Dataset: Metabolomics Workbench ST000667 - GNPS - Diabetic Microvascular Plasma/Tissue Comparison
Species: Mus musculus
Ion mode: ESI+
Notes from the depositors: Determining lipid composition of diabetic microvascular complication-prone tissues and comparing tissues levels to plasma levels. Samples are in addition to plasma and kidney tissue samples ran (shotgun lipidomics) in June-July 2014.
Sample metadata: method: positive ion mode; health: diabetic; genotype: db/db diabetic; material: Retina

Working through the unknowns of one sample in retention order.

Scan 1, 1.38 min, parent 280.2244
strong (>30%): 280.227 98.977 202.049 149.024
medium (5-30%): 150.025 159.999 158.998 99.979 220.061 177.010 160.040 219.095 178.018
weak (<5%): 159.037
No annotation.

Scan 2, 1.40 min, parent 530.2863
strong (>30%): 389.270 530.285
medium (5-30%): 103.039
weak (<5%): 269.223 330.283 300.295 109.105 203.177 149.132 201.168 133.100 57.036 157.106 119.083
Precursor loses C2H8NO4P to 389.270. Fragments with one fitting formula: 103.039 C4H7O3+.

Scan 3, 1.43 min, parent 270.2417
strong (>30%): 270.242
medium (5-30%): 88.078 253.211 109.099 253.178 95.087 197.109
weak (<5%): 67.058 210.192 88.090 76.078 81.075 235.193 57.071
Ion formula C16H32NO2+; adduct and structure open.

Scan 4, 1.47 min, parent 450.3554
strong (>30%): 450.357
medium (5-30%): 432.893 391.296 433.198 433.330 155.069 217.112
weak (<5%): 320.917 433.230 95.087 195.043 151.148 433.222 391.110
Precursor loses NH3 to 433.330. Fragments with one fitting formula: 151.148 C11H19+.

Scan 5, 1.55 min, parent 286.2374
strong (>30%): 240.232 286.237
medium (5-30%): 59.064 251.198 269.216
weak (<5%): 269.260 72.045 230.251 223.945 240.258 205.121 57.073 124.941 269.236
Candidate ion formulas, none certain: C16H32NO3+, score 0.85. The first would be C16H31NO3 as [M+H]+.

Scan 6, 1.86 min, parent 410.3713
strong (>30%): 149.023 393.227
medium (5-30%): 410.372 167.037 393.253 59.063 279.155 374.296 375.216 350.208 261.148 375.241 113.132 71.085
Fragments with one fitting formula: 113.132 C8H17+, 71.085 C5H11+.

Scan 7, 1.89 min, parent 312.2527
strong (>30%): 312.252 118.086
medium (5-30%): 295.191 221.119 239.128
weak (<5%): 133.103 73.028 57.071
Ion formula probably C18H34NO3+. The call may need more than this one scan.

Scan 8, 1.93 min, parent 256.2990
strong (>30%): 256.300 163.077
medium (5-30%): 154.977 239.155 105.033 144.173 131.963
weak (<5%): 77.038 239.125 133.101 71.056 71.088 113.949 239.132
Ion formula probably C17H38N+. The call may need more than this one scan.

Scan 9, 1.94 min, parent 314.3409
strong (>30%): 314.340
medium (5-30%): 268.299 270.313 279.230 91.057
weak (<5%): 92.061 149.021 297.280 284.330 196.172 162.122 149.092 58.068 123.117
Unassigned.

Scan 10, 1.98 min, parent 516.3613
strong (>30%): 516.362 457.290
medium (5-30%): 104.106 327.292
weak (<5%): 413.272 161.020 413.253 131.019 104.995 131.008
Precursor loses C3H9N to 457.290. Fragments with one fitting formula: 104.106 C5H14NO+.

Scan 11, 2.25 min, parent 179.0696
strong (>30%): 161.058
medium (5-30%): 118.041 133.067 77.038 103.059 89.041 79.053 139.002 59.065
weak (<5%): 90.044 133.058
Ion formula probably C10H11O3+. Possibly formed in the source.

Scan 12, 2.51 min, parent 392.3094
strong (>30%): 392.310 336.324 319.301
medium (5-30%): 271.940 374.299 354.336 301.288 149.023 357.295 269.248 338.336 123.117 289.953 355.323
Precursor loses H2O to 374.299. Fragments with one fitting formula: 123.117 C9H15+.

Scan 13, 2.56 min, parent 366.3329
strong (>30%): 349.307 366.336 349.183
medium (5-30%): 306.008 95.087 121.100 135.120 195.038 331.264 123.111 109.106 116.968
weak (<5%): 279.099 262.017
Precursor loses NH3 to 349.307. Fragments with one fitting formula: 121.100 C9H13+.

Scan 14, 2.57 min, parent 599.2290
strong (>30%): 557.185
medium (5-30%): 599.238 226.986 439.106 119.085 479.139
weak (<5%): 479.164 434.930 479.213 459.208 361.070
Precursor loses C3H6 to 557.185. Fragments with one fitting formula: 119.085 C9H11+. Candidate ion formulas, none certain: C32H41O7P2+, score 0.08.

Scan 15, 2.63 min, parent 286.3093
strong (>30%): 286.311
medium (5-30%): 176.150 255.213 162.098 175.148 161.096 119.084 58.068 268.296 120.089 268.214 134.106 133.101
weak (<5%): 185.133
Not annotated.

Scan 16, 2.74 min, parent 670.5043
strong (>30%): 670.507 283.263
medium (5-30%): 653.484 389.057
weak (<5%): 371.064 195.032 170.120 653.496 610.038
Candidate ion formulas, none certain: C38H72NO6S+, score 0.40.

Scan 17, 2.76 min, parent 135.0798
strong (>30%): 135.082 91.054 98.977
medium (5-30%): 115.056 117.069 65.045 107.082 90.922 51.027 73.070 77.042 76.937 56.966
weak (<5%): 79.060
Precursor loses H2O to 117.069. Fragments with one fitting formula: 117.069 C9H9+, 91.054 C7H7+. Possible markers: 91.054 (benzyl or tropylium).

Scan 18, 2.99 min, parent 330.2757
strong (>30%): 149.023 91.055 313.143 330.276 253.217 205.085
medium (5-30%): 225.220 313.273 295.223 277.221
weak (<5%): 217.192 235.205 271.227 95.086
Ion formula C20H37NNaO+; adduct and structure open. Another ion of the same compound would help confirm this.

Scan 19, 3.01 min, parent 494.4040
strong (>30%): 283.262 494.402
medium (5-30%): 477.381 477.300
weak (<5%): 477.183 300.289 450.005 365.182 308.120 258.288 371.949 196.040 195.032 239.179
Ion C26H56NO7+, likely [M+NH4]+ of C26H52O7; structure open. Some main peaks are unassigned, so the spectrum may be mixed.

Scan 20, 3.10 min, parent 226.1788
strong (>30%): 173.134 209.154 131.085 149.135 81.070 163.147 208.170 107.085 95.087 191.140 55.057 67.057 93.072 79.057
Precursor loses NH3 to 209.154, H2O to 208.170. Fragments with one fitting formula: 107.085 C8H11+, 81.070 C6H9+.

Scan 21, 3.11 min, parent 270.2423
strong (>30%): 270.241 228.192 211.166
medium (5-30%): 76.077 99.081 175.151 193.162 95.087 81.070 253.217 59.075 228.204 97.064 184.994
Precursor loses NH3 to 253.217. Fragments with one fitting formula: 99.081 C6H11O+, 81.070 C6H9+.

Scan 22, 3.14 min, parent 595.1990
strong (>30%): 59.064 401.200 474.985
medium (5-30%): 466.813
Ion formula probably C26H36NaO14+.

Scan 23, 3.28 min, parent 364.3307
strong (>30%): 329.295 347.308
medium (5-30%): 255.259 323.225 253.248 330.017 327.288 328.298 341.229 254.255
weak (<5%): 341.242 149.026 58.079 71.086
Precursor loses H2O + NH3 to 329.295. Candidate ion formulas, none certain: C22H42N3O+, score 0.94. The first would be C22H41N3O as [M+H]+. Assuming C22H42N3O+: assigned ions: 347.308 C22H39N2O+, 329.295 C22H37N2+.

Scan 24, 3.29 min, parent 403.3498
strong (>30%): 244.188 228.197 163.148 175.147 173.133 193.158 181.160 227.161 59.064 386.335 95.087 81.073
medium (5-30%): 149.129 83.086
Fragments with one fitting formula: 173.133 C13H17+, 163.148 C12H19+, 83.086 C6H11+.

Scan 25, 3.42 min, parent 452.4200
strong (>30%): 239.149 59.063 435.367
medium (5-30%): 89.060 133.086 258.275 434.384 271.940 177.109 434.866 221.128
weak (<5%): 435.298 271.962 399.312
Fragments with one fitting formula: 133.086 C6H13O3+, 89.060 C4H9O2+. Possible markers: 133.086 (polyethylene glycol unit), 89.060 (polyethylene glycol unit).

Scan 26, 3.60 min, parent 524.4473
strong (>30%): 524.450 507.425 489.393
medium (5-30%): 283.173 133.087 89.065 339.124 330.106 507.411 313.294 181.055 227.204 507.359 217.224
Ion formula probably C28H62NO7+. This scan alone may not settle the call.

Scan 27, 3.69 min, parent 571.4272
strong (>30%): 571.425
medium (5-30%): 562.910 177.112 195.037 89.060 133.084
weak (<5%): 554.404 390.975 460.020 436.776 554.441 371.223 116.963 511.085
Precursor loses NH3 to 554.404. Fragments with one fitting formula: 89.060 C4H9O2+. Possible markers: 89.060 (polyethylene glycol unit).

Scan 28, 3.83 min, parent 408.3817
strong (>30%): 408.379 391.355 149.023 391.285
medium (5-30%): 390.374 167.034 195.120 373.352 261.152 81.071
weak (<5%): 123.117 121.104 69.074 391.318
Precursor loses H2O to 390.374. Fragments with one fitting formula: 123.117 C9H15+.

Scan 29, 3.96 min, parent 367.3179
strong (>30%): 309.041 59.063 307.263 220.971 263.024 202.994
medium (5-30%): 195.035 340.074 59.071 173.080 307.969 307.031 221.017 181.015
Unassigned.
